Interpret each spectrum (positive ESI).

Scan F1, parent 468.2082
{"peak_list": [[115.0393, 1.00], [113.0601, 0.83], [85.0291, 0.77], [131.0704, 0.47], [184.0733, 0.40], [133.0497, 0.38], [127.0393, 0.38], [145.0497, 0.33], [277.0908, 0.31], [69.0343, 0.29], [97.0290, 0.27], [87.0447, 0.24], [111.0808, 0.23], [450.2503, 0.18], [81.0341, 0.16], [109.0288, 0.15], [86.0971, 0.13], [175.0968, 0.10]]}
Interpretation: By mass alone: 145.0497 C6H9O4+, 133.0497 C5H9O4+, 131.0704 C6H11O3+, 127.0393 C6H7O3+, 115.0393 C5H7O3+, 113.0601 C6H9O2+, 111.0808 C7H11O+, 109.0288 C6H5O2+, 97.0290 C5H5O2+, 87.0447 C4H7O2+, 85.0291 C4H5O2+, 81.0341 C5H5O+. No confident formula. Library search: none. CE 27.5.

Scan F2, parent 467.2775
{"peak_list": [[313.2739, 1.00, "C19H37O3+"], [155.0105, 0.46, "C3H8O5P+"], [98.9847, 0.38, "H4O4P+"], [57.0708, 0.26, "C4H9+"], [71.0863, 0.19, "C5H11+"], [449.2668, 0.16, "C22H42O7P+ loss of H2O"], [95.0861, 0.13, "C7H11+"], [81.0706, 0.12, "C6H9+"], [85.1020, 0.11, "C6H13+"], [67.0551, 0.09, "C5H7+"], [57.0344, 0.09, "C3H5O+"], [109.1016, 0.08, "C8H13+"], [83.0863, 0.08, "C6H11+"], [69.0708, 0.07, "C5H9+"], [55.0551, 0.05, "C4H7+"], [239.2375, 0.05, "C16H31O+"], [314.2771, 0.04], [97.1016, 0.04]]}
Interpretation: Best ion formula, uncertain: C22H44O8P+. Estimated probability 0.68. CE 27.5.

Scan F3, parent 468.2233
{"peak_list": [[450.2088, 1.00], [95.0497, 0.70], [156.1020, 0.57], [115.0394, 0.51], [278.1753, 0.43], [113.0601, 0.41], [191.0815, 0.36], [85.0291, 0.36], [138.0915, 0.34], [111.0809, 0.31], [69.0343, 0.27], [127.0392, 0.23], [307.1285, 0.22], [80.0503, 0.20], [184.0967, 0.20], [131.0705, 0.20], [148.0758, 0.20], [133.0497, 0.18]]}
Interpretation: By mass alone: 156.1020 C8H14NO2+, 138.0915 C8H12NO+, 133.0497 C5H9O4+, 131.0705 C6H11O3+, 127.0392 C6H7O3+, 115.0394 C5H7O3+, 113.0601 C6H9O2+, 111.0809 C7H11O+, 95.0497 C6H7O+. No confident formula. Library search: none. CE 27.5.

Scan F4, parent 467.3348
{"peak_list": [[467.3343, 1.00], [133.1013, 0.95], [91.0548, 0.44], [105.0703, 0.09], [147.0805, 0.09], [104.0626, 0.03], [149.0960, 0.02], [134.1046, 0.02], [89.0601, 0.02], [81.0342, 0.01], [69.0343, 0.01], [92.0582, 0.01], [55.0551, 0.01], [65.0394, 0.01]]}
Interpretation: By mass alone: 133.1013 C10H13+, 105.0703 C8H9+, 91.0548 C7H7+. Commonly read as 91.0548 (benzyl or tropylium), though other structures fit. No confident formula. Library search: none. CE 27.5.

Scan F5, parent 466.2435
{"peak_list": [[466.2435, 1.00, "C24H36NO8+ precursor"], [434.2173, 0.13, "C23H32NO7+ loss of CH4O"], [236.1644, 0.07, "C14H22NO2+"], [308.1851, 0.07, "C17H26NO4+"], [164.1436, 0.07, "C11H18N+"], [182.1177, 0.06, "C10H16NO2+"], [111.0807, 0.05, "C7H11O+"], [70.0659, 0.05, "C4H8N+"], [71.0500, 0.04, "C4H7O+"], [122.0966, 0.03, "C8H12N+"], [83.0134, 0.03, "C4H3O2+"], [168.1020, 0.03, "C9H14NO2+"], [150.0915, 0.03, "C9H12NO+"], [69.0342, 0.02, "C4H5O+"], [322.2004, 0.02, "C18H28NO4+"], [136.1121, 0.02, "C9H14N+"], [162.1278, 0.02, "C11H16N+"], [234.1488, 0.02, "C14H20NO2+"]]}
Interpretation: Best ion formula, uncertain: C24H36NO8+. Likely class: Prenol lipids. Estimated probability 0.84. CE 27.5.

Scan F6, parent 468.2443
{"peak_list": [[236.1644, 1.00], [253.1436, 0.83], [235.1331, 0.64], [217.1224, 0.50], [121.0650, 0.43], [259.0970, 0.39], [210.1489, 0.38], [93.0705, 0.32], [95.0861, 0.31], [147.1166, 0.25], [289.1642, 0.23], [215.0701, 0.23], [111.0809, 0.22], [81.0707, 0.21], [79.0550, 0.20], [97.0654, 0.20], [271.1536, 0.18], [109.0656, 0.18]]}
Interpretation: By mass alone: 147.1166 C11H15+, 121.0650 C8H9O+, 111.0809 C7H11O+, 97.0654 C6H9O+, 95.0861 C7H11+, 93.0705 C7H9+. No confident formula. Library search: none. CE 27.5.

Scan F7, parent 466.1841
{"peak_list": [[434.1575, 1.00, "C23H25NNaO6+ loss of CH4O"], [466.1836, 0.87, "C24H29NNaO7+ precursor"], [193.0497, 0.79, "C10H9O4+"], [237.0757, 0.77, "C12H13O5+"], [149.0235, 0.73, "C8H5O3+"], [256.2636, 0.54], [70.0659, 0.24, "C4H8N+"], [88.0763, 0.23, "C4H10NO+"], [390.1671, 0.18, "C22H25NNaO4+ loss of C2H4O3"], [102.0919, 0.17, "C5H12NO+"], [57.0708, 0.10, "C4H9+"], [435.1616, 0.06], [452.1681, 0.05, "C23H27NNaO7+ loss of CH2"], [300.2906, 0.05], [71.0863, 0.04, "C5H11+"], [375.1440, 0.03], [65.0395, 0.03], [58.0659, 0.03]]}
Interpretation: Best ion formula, uncertain: C24H29NNaO7+. Estimated probability 0.51. CE 27.5.

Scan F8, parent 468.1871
{"peak_list": [[259.0966, 1.00, "C15H15O4+"], [163.0391, 0.46, "C9H7O3+"], [189.0910, 0.33, "C12H13O2+"], [97.0654, 0.32, "C6H9O+"], [215.0702, 0.30, "C13H11O3+"], [161.0599, 0.24, "C10H9O2+"], [95.0497, 0.15, "C6H7O+"], [277.1074, 0.11, "C15H17O5+"], [213.0913, 0.10, "C14H13O2+"], [231.1016, 0.09, "C14H15O3+"], [67.0551, 0.09, "C5H7+"], [69.0706, 0.08, "C5H9+"], [160.0523, 0.08], [217.0858, 0.07, "C13H13O3+"], [83.0499, 0.06, "C5H7O+"], [195.0803, 0.06, "C14H11O+"], [79.0551, 0.06, "C6H7+"], [175.0395, 0.05, "C10H7O3+"]]}
Interpretation: Best ion formula, uncertain: C22H30NO10+. Estimated probability 0.83. CE 27.5.

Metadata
Study organism: Stemona japonica
MS platform: Q Exactive
Dataset: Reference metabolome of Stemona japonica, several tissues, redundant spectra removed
